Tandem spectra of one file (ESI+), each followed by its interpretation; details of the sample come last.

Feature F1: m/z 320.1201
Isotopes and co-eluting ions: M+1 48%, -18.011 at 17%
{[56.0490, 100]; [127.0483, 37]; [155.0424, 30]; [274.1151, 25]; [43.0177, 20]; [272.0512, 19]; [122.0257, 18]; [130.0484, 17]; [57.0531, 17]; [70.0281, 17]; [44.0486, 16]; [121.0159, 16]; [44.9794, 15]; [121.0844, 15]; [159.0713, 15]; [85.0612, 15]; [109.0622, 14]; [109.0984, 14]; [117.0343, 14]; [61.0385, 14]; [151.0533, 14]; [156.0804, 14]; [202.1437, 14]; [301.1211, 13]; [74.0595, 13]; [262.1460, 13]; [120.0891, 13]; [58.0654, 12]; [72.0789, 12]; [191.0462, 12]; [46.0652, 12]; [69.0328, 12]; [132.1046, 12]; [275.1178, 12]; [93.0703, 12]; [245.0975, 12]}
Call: Losses from the precursor: CH2O2 to 274.1151. Fragments with one fitting formula: 121.0844 C5H13O3+, 93.0703 C7H9+, 74.0595 C3H8NO+, 72.0789 C4H10N+, 70.0281 C3H4NO+, 58.0654 C3H8N+, 56.0490 C3H6N+, 46.0652 C2H8N+, 44.0486 C2H6N+, 43.0177 C2H3O+. RT 6.2 min. Energy setting: 20.

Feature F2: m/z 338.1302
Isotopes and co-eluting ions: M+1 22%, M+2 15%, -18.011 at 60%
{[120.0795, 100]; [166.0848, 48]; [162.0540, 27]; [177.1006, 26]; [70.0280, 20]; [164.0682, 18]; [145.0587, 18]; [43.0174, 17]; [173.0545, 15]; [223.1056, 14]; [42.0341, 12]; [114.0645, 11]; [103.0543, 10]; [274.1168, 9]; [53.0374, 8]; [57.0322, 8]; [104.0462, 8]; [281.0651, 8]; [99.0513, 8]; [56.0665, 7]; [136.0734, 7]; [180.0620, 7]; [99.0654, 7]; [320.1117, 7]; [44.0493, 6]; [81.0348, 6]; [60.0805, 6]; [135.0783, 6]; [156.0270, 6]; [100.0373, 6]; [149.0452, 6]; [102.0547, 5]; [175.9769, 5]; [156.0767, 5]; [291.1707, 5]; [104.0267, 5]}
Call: Best ion formula, uncertain: C15H20N3O6+. This scan alone may not settle the call. (p = 0.77). RT 6.2 min. Energy setting: 20.
Fragment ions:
  42.0341 C2H4N+
  43.0174 C2H3O+
  44.0493 C2H6N+
  53.0374 C4H5+
  57.0322 C3H5O+
  60.0805 C3H10N+
  70.0280 C3H4NO+
  81.0348 C5H5O+
  100.0373 C4H6NO2+
  102.0547 C4H8NO2+
  103.0543 C8H7+
  114.0645 C4H8N3O+
  120.0795 C8H10N+
  136.0734 C8H10NO+
  145.0587 C5H9N2O3+
  149.0452 C5H9O5+
  156.0270 C6H6NO4+
  156.0767 C6H10N3O2+
  162.0540 C9H8NO2+
  164.0682 C9H10NO2+
  166.0848 C9H12NO2+
  173.0545 C6H9N2O4+
  177.1006 C10H13N2O+
  223.1056 C11H15N2O3+
  274.1168 C14H16N3O3+
Ranked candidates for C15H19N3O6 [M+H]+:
  Asp-Gly-Phe, NC(CC(=O)O)C(=O)NCC(=O)NC(Cc1ccccc1)C(=O)O, p=0.13
  Gly-Asp-Phe, NCC(=O)NC(CC(=O)O)C(=O)NC(Cc1ccccc1)C(=O)O, p=0.06
  something else, p=0.81

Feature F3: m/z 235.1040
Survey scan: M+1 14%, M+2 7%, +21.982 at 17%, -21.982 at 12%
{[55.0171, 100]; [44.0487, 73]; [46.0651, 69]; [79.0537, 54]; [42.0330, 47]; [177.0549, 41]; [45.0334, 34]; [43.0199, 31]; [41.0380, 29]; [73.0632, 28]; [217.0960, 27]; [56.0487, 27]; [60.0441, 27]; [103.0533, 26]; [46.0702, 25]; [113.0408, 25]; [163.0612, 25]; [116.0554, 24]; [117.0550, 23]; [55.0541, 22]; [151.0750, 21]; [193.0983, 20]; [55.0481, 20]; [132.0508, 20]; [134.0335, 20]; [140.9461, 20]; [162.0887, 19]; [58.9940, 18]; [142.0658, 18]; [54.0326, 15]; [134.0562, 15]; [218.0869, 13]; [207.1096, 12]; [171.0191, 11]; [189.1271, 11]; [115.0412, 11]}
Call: Best ion formula, uncertain: C12H15N2O3+. This scan alone may not settle the call. (p = 0.82). RT 6.2 min. Energy setting: 20.
Fragment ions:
  41.0380 C3H5+
  42.0330 C2H4N+
  44.0487 C2H6N+
  45.0334 C2H5O+
  46.0651 C2H8N+
  54.0326 C3H4N+
  55.0171 C3H3O+
  55.0541 C4H7+
  56.0487 C3H6N+
  60.0441 C2H6NO+
  73.0632 C4H9O+
  79.0537 C6H7+
  103.0533 C8H7+
  117.0550 C5H9O3+
  142.0658 C10H8N+
  151.0750 C9H11O2+
  162.0887 C10H12NO+
  177.0549 C10H9O3+
  193.0983 C10H13N2O2+
  207.1096 C11H15N2O2+
  217.0960 C12H13N2O2+

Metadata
Organism: Homo sapiens
Instrument: Bruker TIMS tof MS
Preparation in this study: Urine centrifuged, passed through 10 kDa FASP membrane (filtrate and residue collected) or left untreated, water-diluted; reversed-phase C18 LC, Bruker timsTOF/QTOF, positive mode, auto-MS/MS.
Extract: FASP filtrate
Material: urine
Sample: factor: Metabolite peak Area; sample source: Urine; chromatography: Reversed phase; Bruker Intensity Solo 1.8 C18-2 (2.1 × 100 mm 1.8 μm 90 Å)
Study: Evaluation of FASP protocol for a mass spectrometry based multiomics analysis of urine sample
